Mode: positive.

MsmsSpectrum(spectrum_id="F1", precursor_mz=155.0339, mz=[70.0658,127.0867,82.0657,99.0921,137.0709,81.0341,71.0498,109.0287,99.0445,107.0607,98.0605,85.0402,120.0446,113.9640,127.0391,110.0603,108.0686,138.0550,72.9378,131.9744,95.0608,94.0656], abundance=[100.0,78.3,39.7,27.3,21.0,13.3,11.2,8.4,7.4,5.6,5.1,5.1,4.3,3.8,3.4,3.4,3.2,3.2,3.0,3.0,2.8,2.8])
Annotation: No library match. No confident formula. Losses from the precursor: C2H2O3 to 81.0341. Fragments with one fitting formula: 109.0287 C6H5O2+, 99.0445 C5H7O2+, 85.0402 C3H5N2O+, 81.0341 C5H5O+. Retention 200 s.

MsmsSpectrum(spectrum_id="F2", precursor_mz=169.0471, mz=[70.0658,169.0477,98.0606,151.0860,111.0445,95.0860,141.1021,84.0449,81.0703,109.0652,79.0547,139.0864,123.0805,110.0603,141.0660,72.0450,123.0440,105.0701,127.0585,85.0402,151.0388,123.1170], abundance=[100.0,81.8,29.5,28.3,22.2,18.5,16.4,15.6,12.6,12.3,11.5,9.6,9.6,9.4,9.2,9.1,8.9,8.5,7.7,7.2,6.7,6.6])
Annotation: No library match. No confident formula. Retention 192 s.

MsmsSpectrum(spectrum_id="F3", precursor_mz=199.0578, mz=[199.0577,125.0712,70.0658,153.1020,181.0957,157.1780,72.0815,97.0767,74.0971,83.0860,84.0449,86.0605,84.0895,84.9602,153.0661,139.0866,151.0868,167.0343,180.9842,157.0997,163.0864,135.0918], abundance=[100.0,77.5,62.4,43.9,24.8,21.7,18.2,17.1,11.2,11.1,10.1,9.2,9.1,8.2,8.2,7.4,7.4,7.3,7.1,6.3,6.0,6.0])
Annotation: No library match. No confident formula. Fragments with one fitting formula: 153.0661 C7H9N2O2+, 125.0712 C6H9N2O+. Retention 193 s.

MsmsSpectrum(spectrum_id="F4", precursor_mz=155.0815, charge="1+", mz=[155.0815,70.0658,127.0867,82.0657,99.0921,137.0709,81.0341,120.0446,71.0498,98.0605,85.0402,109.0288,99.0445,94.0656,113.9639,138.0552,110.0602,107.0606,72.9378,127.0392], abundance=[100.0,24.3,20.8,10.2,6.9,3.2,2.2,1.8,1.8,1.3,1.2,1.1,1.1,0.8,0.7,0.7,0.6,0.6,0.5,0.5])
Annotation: [M+H]+ of C7H10N2O2; probably Cyclo-prolylglycine, O=C1NCC(=O)N2CCCC12 or a near isomer. Class: Carboxylic acids and derivatives. Retention 196 s.
Annotated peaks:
- m/z 70.0658 C4H8N+ (C3H3NO2 lost)
- m/z 71.0498 C4H7O+ (C3H4N2O lost)
- m/z 81.0341 C5H5O+ (C2H6N2O lost)
- m/z 82.0657 C5H8N+ (C2H3NO2 lost)
- m/z 85.0402 C3H5N2O+ (C4H6O lost)
- m/z 98.0605 C5H8NO+ (C2H3NO lost)
- m/z 99.0445 C5H7O2+ (C2H4N2 lost)
- m/z 99.0921 C5H11N2+ (C2O2 lost)
- m/z 109.0288 C6H5O2+ (CH6N2 lost)
- m/z 120.0446 C7H6NO+ (H2O + NH3 lost)
- m/z 127.0867 C6H11N2O+ (CO lost)
- m/z 137.0709 C7H9N2O+ (H2O lost)
- m/z 155.0815 precursor
Possible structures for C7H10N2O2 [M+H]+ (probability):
- Cyclo-prolylglycine, O=C1NCC(=O)N2CCCC12 90%
- none of these 10%

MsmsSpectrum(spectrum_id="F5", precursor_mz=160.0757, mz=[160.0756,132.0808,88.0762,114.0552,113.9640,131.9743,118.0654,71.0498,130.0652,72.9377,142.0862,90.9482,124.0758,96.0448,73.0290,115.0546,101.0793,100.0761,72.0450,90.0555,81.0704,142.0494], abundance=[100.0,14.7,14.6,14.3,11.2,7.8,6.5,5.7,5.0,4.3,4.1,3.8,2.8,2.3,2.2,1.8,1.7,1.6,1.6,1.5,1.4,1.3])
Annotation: Ion C10H10NO+, likely [M+H]+ of C10H9NO; structure open. Retention 190 s.

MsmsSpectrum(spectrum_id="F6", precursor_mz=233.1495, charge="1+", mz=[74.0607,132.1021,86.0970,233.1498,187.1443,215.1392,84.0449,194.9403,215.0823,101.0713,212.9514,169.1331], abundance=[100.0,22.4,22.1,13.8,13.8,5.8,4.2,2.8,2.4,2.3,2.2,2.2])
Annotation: Ion C10H21N2O4+, likely [M+H]+ of C10H20N2O4; structure open. Class: Carboxylic acids and derivatives. Retention 204 s.
Annotated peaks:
- m/z 74.0607 C3H8NO+
- m/z 84.0449 C4H6NO+
- m/z 86.0970 C5H12N+
- m/z 132.1021 C6H14NO2+
- m/z 187.1443 C9H19N2O2+ (CH2O2 lost)
- m/z 215.1392 C10H19N2O3+ (H2O lost)
- m/z 233.1498 precursor
Possible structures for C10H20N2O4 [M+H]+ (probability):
- Threonylleucine, CC(C)CC(NC(=O)C(N)C(C)O)C(=O)O 30%
- Thr-Ile, CCC(C)C(NC(=O)C(N)C(C)O)C(=O)O 10%
- none of these 60%

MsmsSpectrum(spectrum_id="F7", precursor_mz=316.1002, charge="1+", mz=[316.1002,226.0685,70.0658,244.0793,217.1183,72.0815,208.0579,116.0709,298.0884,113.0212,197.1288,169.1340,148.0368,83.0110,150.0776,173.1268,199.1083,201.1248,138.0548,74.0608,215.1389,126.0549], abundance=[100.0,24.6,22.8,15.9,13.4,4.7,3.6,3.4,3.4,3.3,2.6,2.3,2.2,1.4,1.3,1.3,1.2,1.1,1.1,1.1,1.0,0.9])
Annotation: [M+Na]+ of C11H19NO8; probably N-Acetylmuramic Acid, CC(=O)NC1C(O)OC(CO)C(O)C1OC(C)C(=O)O or a near isomer. Class: Organooxygen compounds. Retention 200 s.
Annotated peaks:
- m/z 70.0658 C4H8N+
- m/z 72.0815 C4H10N+
- m/z 74.0608 C3H8NO+
- m/z 83.0110 C2H4NaO2+
- m/z 113.0212 C3H6NaO3+
- m/z 116.0709 C5H10NO2+
- m/z 138.0548 C7H8NO2+
- m/z 148.0368 C6H7NNaO2+
- m/z 208.0579 C8H11NNaO4+
- m/z 226.0685 C8H13NNaO5+ (C3H6O3 lost)
- m/z 244.0793 C8H15NNaO6+ (C3H4O2 lost)
- m/z 316.1002 precursor
Possible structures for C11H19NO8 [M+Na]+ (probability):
- N-Acetylmuramic Acid, CC(=O)NC1C(O)OC(CO)C(O)C1OC(C)C(=O)O 62%
- CC(=O)NC1C(O)OC(CO)C(O)C1OC(=O)C(C)O 4%
- 2-Acetamido-4-O-(1-carboxyethyl)-2-deoxyglucose, CC(=O)NC1C(O)OC(CO)C(OC(C)C(=O)O)C1O 4%
- none of these 30%

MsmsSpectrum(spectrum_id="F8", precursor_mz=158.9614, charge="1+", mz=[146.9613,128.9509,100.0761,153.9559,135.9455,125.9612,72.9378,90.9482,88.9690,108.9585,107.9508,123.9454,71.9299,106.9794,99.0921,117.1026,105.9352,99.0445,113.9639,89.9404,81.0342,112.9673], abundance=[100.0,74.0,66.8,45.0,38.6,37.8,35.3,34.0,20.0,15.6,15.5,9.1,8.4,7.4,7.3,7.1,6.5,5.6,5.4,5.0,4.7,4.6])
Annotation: Likely inorganic or metal-containing ion. Retention 205 s.

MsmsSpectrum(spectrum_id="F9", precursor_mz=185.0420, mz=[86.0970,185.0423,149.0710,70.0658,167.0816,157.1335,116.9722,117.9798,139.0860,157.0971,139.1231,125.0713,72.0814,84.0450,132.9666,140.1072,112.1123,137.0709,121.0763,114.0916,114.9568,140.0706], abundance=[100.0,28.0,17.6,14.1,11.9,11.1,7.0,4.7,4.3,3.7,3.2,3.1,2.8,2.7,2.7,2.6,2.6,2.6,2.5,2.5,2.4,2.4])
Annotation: Likely inorganic or metal-containing ion. This scan alone may not settle the call. Retention 192 s.

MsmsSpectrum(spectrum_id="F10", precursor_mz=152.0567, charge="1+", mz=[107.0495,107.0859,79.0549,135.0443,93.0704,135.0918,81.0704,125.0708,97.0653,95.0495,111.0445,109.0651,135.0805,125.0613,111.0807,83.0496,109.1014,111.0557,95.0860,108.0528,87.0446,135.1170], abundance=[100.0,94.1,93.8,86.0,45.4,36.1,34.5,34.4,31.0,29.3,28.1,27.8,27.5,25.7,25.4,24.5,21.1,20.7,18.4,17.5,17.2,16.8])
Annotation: Tentative composition C5H6N5O+. Some main peaks are unassigned, so the spectrum may be mixed. Retention 202 s.

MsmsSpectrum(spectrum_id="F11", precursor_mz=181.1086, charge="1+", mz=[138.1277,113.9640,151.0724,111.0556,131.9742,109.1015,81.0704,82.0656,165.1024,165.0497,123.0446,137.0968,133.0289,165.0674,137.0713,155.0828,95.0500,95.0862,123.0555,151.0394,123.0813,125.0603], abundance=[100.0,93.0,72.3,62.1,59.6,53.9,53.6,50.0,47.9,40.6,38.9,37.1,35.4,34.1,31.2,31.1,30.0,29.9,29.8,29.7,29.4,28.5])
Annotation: The ion is C8H13N4O+. This scan alone may not settle the call. Some main peaks are unassigned, so the spectrum may be mixed. Retention 197 s.

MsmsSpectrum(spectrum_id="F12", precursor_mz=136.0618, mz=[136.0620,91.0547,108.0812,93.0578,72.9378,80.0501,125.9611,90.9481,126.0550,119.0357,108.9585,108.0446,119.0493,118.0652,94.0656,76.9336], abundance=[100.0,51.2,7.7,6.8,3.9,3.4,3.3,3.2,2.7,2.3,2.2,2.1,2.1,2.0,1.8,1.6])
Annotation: The ion is C5H6N5+. This scan alone may not settle the call. Retention 198 s.

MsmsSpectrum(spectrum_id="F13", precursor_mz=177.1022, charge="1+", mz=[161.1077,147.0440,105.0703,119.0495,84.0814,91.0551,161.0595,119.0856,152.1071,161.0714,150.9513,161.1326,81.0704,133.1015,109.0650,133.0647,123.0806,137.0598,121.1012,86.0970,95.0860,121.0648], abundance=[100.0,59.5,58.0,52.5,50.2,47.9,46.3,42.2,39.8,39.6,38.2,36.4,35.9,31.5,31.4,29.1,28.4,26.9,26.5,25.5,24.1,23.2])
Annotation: Tentative composition C10H13N2O+. Retention 200 s.
Annotated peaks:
- m/z 81.0704 C6H9+ (C4H4N2O lost)
- m/z 84.0814 C5H10N+ (C5H3NO lost)
- m/z 91.0551 C7H7+ (C3H6N2O lost)
- m/z 95.0860 C7H11+ (C3H2N2O lost)
- m/z 105.0703 C8H9+ (C2H4N2O lost)
- m/z 109.0650 C7H9O+ (C3H4N2 lost)
- m/z 119.0495 C8H7O+ (C2H6N2 lost)
- m/z 119.0856 C9H11+ (CH2N2O lost)
- m/z 121.0648 C8H9O+ (C2H4N2 lost)
- m/z 121.1012 C9H13+ (CN2O lost)
- m/z 123.0806 C8H11O+ (C2H2N2 lost)
- m/z 133.0647 C9H9O+ (CH4N2 lost)
- m/z 161.0714 C9H9N2O+ (CH4 lost)

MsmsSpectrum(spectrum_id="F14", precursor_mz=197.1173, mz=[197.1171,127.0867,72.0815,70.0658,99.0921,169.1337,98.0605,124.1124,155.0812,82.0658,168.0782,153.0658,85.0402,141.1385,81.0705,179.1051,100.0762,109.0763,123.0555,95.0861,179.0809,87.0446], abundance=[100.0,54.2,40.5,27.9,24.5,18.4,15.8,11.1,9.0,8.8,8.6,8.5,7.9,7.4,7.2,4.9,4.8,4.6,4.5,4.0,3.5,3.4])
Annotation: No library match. No confident formula. Fragments with one fitting formula: 153.0658 C7H9N2O2+, 127.0867 C6H11N2O+, 124.1124 C8H14N+, 123.0555 C6H7N2O+, 95.0861 C7H11+, 87.0446 C4H7O2+, 81.0705 C6H9+. Retention 190 s.

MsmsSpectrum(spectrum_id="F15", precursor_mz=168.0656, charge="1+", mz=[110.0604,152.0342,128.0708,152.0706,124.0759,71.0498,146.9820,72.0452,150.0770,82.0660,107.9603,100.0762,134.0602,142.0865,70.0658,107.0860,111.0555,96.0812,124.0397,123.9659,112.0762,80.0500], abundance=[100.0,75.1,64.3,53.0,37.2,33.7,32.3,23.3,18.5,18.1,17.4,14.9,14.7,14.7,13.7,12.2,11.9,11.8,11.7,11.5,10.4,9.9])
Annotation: The ion is C8H10NO3+. This scan alone may not settle the call. Retention 201 s.
Annotated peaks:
- m/z 70.0658 C4H8N+ (C4H2O3 lost)
- m/z 71.0498 C4H7O+ (C4H3NO2 lost)
- m/z 72.0452 C3H6NO+ (C5H4O2 lost)
- m/z 80.0500 C5H6N+ (C3H4O3 lost)
- m/z 82.0660 C5H8N+ (C3H2O3 lost)
- m/z 96.0812 C6H10N+ (C2O3 lost)
- m/z 110.0604 C6H8NO+ (C2H2O2 lost)
- m/z 112.0762 C6H10NO+ (C2O2 lost)
- m/z 124.0397 C6H6NO2+ (C2H4O lost)
- m/z 124.0759 C7H10NO+ (CO2 lost)
- m/z 152.0342 C7H6NO3+ (CH4 lost)

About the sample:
Instrument: Q Exactive
Run type: medium control
Extract: methanol
Medium: YMS
Data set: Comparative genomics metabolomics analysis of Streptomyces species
